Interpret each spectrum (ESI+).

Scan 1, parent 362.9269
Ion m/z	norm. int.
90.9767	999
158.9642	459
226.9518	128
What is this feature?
Likely salt cluster ion: C5H5O10Na6+. RT = 0.2 min

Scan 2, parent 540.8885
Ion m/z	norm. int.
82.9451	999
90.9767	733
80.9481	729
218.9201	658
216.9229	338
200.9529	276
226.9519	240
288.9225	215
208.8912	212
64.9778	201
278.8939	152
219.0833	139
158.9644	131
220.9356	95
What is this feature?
Reads as inorganic or metal-containing ion. RT = 0.2 min

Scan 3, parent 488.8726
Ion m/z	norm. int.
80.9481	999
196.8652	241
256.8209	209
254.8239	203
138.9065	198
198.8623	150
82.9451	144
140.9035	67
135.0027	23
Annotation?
Reads as inorganic or metal-containing ion. RT = 0.3 min

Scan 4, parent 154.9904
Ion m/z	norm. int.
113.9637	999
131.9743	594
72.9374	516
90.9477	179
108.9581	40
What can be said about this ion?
Reads as inorganic or metal-containing ion. RT = 0.1 min

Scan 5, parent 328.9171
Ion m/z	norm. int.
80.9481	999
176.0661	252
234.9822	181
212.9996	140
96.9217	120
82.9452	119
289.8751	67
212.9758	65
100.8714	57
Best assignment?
Reads as inorganic or metal-containing ion. RT = 0.4 min

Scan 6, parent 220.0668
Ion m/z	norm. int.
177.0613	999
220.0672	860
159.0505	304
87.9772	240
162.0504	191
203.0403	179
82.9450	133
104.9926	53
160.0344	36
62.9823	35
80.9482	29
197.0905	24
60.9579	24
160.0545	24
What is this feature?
Mass differences fit NH3 to 203.0403, HNCO to 177.0613. No confident formula. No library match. RT = 0.3 min

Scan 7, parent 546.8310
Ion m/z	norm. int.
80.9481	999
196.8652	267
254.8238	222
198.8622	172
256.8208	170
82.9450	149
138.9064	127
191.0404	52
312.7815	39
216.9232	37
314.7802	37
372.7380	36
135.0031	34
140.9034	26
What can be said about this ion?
Reads as inorganic or metal-containing ion. RT = 0.3 min

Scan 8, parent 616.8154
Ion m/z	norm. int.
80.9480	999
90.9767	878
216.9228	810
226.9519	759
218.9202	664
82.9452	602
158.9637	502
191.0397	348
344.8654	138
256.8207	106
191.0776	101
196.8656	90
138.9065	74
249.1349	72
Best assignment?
Reads as inorganic or metal-containing ion. RT = 0.3 min

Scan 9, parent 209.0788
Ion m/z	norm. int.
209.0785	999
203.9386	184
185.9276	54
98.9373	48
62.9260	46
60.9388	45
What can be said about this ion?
The ion is C9H14NaO4+. This ion alone may not settle the call. RT = 2.3 min

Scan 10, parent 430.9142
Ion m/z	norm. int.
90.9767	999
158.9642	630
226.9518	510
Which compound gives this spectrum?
Likely salt cluster ion: C6H6O12Na7+. RT = 0.2 min

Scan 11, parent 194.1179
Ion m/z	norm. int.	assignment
194.1178	999	C11H16NO2+ precursor
135.0441	513	C8H7O2+ loss of C3H9N
58.0657	188	C3H8N+ loss of C8H8O2
107.0494	23	C7H7O+ loss of C4H9NO
148.8448	14
79.8909	12
What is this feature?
[M]+ of C11H16NO2; best candidate, uncertain: (4-carboxyphenyl)methyl-trimethylazanium, C[N+](C)(C)Cc1ccc(C(=O)O)cc1. RT = 1.7 min.
Chance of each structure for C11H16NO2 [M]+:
- (4-carboxyphenyl)methyl-trimethylazanium, C[N+](C)(C)Cc1ccc(C(=O)O)cc1: 58%
- (3-carboxyphenyl)methyl-trimethylazanium, C[N+](C)(C)Cc1cccc(C(=O)O)c1: 6%
- none of these: 36%

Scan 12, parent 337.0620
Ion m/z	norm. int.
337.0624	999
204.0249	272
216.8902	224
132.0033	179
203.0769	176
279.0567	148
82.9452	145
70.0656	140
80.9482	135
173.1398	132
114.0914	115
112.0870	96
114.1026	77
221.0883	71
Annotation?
No confident formula. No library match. RT = 0.3 min

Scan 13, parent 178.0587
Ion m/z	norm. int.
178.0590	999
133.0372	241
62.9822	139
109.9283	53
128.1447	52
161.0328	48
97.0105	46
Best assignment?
Tentatively histidine, NC(Cc1c[nH]cn1)C(=O)O or a related isomer (C6H9N3O2, [M+Na]+). RT = 0.3 min

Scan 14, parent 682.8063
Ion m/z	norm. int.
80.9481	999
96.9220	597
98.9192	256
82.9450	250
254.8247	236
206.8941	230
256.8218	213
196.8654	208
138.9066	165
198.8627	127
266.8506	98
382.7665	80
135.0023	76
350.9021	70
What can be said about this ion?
Reads as inorganic or metal-containing ion. RT = 0.3 min

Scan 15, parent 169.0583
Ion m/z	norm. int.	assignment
151.0479	999	C5H8N2NaO2+ loss of H2O
141.0406	743
152.0319	449	C5H7NNaO3+ loss of NH3
126.0299	314
152.0091	228
169.0589	142	C5H10N2NaO3+ precursor
98.0350	103
124.0367	63	C4H7NNaO2+ loss of CH3NO
70.0403	36
152.0689	29
55.0298	24
84.0445	22
121.0795	20
Best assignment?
[M+Na]+ of C5H10N2O3, probably Glutamine, NC(=O)CCC(N)C(=O)O. Likely class: Carboxylic acids and derivatives. RT = 0.3 min.
Chance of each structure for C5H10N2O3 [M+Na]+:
- Glutamine, NC(=O)CCC(N)C(=O)O: 85%
- none of these: 15%

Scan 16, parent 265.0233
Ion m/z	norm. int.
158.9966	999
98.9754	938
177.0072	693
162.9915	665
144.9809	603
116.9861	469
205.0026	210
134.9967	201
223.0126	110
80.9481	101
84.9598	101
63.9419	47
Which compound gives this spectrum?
Likely calcium adduct ion: CaC7H13O8+. RT = 0.4 min

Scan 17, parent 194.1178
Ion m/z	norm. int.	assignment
194.1177	999	C11H16NO2+ precursor
135.0441	484	C8H7O2+ loss of C3H9N
58.0656	143	C3H8N+ loss of C8H8O2
107.0492	20	C7H7O+ loss of C4H9NO
What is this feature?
[M]+ of C11H16NO2; best candidate, uncertain: (4-carboxyphenyl)methyl-trimethylazanium, C[N+](C)(C)Cc1ccc(C(=O)O)cc1. RT = 2.2 min.
Chance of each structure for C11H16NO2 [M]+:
- (4-carboxyphenyl)methyl-trimethylazanium, C[N+](C)(C)Cc1ccc(C(=O)O)cc1: 58%
- (3-carboxyphenyl)methyl-trimethylazanium, C[N+](C)(C)Cc1cccc(C(=O)O)c1: 6%
- none of these: 36%

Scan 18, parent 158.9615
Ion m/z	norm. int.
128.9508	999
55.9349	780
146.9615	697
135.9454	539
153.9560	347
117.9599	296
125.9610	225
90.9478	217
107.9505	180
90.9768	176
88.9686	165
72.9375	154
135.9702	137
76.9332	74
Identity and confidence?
Reads as inorganic or metal-containing ion. RT = 0.1 min

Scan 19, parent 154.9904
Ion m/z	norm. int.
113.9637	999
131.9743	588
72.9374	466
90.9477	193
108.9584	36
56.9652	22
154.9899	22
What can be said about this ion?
Reads as inorganic or metal-containing ion. RT = 1.1 min

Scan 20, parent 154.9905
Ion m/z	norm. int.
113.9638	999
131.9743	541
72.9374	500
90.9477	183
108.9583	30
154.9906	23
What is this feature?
Reads as inorganic or metal-containing ion. RT = 2.2 min

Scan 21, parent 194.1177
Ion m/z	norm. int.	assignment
194.1177	999	C11H16NO2+ precursor
135.0441	492	C8H7O2+ loss of C3H9N
58.0656	175	C3H8N+ loss of C8H8O2
107.0489	35	C7H7O+ loss of C4H9NO
122.1275	19
64.9390	17
138.0189	16
80.0536	15
Best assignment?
[M]+ of C11H16NO2; best candidate, uncertain: (4-carboxyphenyl)methyl-trimethylazanium, C[N+](C)(C)Cc1ccc(C(=O)O)cc1. RT = 0.4 min.
Chance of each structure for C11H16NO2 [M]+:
- (4-carboxyphenyl)methyl-trimethylazanium, C[N+](C)(C)Cc1ccc(C(=O)O)cc1: 58%
- (3-carboxyphenyl)methyl-trimethylazanium, C[N+](C)(C)Cc1cccc(C(=O)O)c1: 6%
- none of these: 36%

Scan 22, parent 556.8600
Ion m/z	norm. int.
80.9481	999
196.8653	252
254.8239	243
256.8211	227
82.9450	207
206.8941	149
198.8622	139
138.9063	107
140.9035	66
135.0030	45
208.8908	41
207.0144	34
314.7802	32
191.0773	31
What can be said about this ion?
Reads as inorganic or metal-containing ion. RT = 0.3 min

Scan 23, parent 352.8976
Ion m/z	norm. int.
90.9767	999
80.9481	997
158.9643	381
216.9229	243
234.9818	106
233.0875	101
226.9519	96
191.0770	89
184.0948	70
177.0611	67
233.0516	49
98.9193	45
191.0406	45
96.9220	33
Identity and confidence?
Reads as inorganic or metal-containing ion. RT = 0.3 min

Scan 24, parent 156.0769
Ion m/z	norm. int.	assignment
110.0714	999	C5H8N3+ histidine immonium
156.0769	213	C6H10N3O2+ precursor
95.0605	66	C5H7N2+ loss of CH3NO2
88.0394	60	C3H6NO2+ loss of C3H4N2
69.0451	54	C3H5N2+ loss of C3H5NO2
83.0606	31
Annotation?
[M+H]+ of C6H9N3O2, probably histidine, NC(Cc1c[nH]cn1)C(=O)O. RT = 0.3 min.
Chance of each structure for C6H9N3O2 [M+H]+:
- histidine, NC(Cc1c[nH]cn1)C(=O)O: 79%
- none of these: 21%

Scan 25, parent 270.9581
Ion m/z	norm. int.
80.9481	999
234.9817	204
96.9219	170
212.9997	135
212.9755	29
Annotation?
Reads as inorganic or metal-containing ion. RT = 0.3 min

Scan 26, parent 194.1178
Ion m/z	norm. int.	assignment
194.1178	999	C11H16NO2+ precursor
135.0441	480	C8H7O2+ loss of C3H9N
58.0657	153	C3H8N+ loss of C8H8O2
107.0491	19
111.9507	11
Annotation?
[M]+ of C11H16NO2; best candidate, uncertain: (4-carboxyphenyl)methyl-trimethylazanium, C[N+](C)(C)Cc1ccc(C(=O)O)cc1. RT = 0.9 min.
Chance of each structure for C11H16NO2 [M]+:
- (4-carboxyphenyl)methyl-trimethylazanium, C[N+](C)(C)Cc1ccc(C(=O)O)cc1: 58%
- (3-carboxyphenyl)methyl-trimethylazanium, C[N+](C)(C)Cc1cccc(C(=O)O)c1: 6%
- none of these: 36%

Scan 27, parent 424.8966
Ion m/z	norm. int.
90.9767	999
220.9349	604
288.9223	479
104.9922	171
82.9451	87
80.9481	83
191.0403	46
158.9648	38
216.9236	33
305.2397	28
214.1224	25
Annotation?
Reads as inorganic or metal-containing ion. RT = 0.2 min

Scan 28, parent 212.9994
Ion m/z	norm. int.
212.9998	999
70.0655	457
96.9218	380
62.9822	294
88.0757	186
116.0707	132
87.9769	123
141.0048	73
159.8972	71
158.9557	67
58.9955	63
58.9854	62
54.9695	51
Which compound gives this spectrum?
Reads as inorganic or metal-containing ion. RT = 0.4 min

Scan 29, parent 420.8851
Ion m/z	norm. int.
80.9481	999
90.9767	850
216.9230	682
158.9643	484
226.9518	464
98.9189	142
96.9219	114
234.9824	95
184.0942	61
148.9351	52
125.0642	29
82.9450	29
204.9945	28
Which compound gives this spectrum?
Reads as inorganic or metal-containing ion. RT = 0.3 min

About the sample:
Organism or sample type: Homo sapiens
Acquired on: Q Exactive
Material: blood serum
Clinical group: rheumatoid arthritis
Time: 14 days before diet
Treatment: Rox diet
Project: Pilot Data - Human Rheumatoid arthritis
Accession: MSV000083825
